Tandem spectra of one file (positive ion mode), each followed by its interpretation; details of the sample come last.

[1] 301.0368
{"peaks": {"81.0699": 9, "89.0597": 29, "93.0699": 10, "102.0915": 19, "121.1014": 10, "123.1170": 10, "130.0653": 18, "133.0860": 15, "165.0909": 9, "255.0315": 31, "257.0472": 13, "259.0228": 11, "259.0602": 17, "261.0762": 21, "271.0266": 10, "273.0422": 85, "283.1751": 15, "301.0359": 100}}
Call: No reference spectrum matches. No confident formula. Losses from the precursor: CO to 273.0422, CH2O to 271.0266, CO2 to 257.0472, CH2O2 to 255.0315. Small ions: 130.0653 C9H8N+, 93.0699 C7H9+, 89.0597 C4H9O2+, 81.0699 C6H9+. RT = 1.5 min

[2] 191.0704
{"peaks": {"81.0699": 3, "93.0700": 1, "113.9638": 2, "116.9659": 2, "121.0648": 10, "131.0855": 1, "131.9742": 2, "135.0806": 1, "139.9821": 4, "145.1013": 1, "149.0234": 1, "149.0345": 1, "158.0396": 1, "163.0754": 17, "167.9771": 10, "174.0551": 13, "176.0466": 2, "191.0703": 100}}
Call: Ion formula C11H11O3+; adduct and structure open. RT = 1.5 min

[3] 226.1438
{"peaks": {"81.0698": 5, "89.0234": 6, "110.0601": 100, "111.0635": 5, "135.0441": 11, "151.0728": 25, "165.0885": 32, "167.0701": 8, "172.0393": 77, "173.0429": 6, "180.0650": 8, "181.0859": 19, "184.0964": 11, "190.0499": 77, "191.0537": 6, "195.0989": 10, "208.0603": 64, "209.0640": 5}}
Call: Ion formula C12H20NO3+; adduct and structure open. Much of the strong signal is not assigned to this ion. RT = 1.6 min

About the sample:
Organism: Alternaria
Mass spectrometer: Q Exactive
Run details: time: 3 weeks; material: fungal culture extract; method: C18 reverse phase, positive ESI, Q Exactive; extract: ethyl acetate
Title: Chemical and Genetic Fungal Diversity
Keywords: LCMS, ALTERNARIA
